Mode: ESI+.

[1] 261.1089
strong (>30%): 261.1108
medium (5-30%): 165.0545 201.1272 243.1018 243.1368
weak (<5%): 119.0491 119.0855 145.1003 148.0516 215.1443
Tentative composition C13H18NaO4+. A better scan would help confirm this. RT 250 s.

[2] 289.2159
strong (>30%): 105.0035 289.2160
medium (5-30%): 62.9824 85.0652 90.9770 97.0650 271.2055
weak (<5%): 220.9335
The ion is C19H29O2+. A better scan would help confirm this. Some main peaks are unassigned, so the spectrum may be mixed. RT 262 s.

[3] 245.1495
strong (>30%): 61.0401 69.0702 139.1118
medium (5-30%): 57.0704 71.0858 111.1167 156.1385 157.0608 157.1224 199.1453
Tentatively 2-(carbamoylcarbamoyl)-2-ethyl-3-methylhexanoic acid, CCCC(C)C(CC)(C(=O)O)C(=O)NC(N)=O (C11H20N2O4, [M+H]+). Confidence 0.66. RT 263 s.
Structure candidates for C11H20N2O4 [M+H]+, most likely first: 2-(carbamoylcarbamoyl)-2-ethyl-3-methylhexanoic acid, CCCC(C)C(CC)(C(=O)O)C(=O)NC(N)=O 0.66; none of these 0.34
Fragment ions: 57.0704 = C4H9+ (C7H12N2O4 lost); 69.0702 = C5H9+ (C6H12N2O4 lost); 71.0858 = C5H11+ (C6H10N2O4 lost); 111.1167 = C8H15+ (C3H6N2O4 lost); 139.1118 = C9H15O+ (C2H6N2O3 lost); 156.1385 = C9H18NO+ (C2H3NO3 lost); 157.0608 = C6H9N2O3+ (C5H12O lost); 157.1224 = C9H17O2+ (C2H4N2O2 lost)

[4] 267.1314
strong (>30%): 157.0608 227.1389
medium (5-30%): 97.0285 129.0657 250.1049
Likely formula C11H20N2O4 ([M+Na]+, ion C11H20N2NaO4+). A better scan would help confirm this. Confidence 0.75. RT 264 s.
Structure candidates for C11H20N2O4 [M+Na]+, most likely first: 2-(carbamoylcarbamoyl)-2-ethyl-3-methylhexanoic acid, CCCC(C)C(CC)(C(=O)O)C(=O)NC(N)=O 0.18; none of these 0.82
Fragment ions: 97.0285 = C5H5O2+ (C6H15N2NaO2 lost); 129.0657 = C5H9N2O2+ (C6H11NaO2 lost); 157.0608 = C6H9N2O3+ (C5H11NaO lost); 227.1389 = C11H19N2O3+ (HNaO lost); 250.1049 = C11H17NNaO4+ (NH3 lost)

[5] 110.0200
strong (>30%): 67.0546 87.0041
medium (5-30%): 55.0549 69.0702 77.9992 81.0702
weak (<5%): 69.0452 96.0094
Likely magnesium adduct ion: MgC2H4N3O+. A better scan would help confirm this. Confidence 0.90. RT 268 s.

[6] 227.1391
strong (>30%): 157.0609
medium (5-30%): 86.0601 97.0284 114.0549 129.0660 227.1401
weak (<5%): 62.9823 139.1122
[M+H]+ of C11H18N2O3, probably pentobarbital, CCCC(C)C1(CC)C(=O)NC(=O)NC1=O. Class: Diazines. Confidence 0.83. RT 269 s.
Structure candidates for C11H18N2O3 [M+H]+, most likely first: pentobarbital, CCCC(C)C1(CC)C(=O)NC(=O)NC1=O 0.83; 5-ethyl-5-pentan-3-yl-1,3-diazinane-2,4,6-trione, CCC(CC)C1(CC)C(=O)NC(=O)NC1=O 0.04; Amobarbital, CCC1(CCC(C)C)C(=O)N=C(O)NC1=O 0.03; none of these 0.10
Fragment ions: 86.0601 = C4H8NO+ (C7H11NO2 lost); 97.0284 = C5H5O2+ (C6H14N2O lost); 114.0549 = C5H8NO2+ (C6H11NO lost); 129.0660 = C5H9N2O2+ (C6H10O lost); 139.1122 = C9H15O+ (C2H4N2O2 lost); 157.0609 = C6H9N2O3+ (piece *C1(CC)C(=O)NC(=O)NC1=O); 227.1401 = C11H19N2O3+ precursor

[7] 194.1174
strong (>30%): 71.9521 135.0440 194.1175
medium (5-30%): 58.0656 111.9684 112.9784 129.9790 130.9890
Likely formula C11H16NO2 ([M]+, ion C11H16NO2+). Confidence 0.81. RT 273 s.
Structure candidates for C11H16NO2 [M]+, most likely first: (4-carboxyphenyl)methyl-trimethylazanium, C[N+](C)(C)Cc1ccc(C(=O)O)cc1 0.48; (3-carboxyphenyl)methyl-trimethylazanium, C[N+](C)(C)Cc1cccc(C(=O)O)c1 0.03; none of these 0.49
Fragment ions: 58.0656 = C3H8N+ (C8H8O2 lost); 135.0440 = C8H7O2+ (C3H9N lost); 194.1175 = C11H16NO2+ precursor

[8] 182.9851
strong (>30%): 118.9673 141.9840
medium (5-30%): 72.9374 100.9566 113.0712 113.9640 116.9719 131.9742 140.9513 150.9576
Likely inorganic or metal-containing ion. Confidence 0.80. RT 278 s.

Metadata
Species: Rattus
Mass spectrometer: Q Exactive
Preparation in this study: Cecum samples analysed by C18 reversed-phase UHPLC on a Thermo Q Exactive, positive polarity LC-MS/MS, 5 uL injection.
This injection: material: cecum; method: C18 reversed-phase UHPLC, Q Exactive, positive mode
Dataset: SEED - Rat Cecum
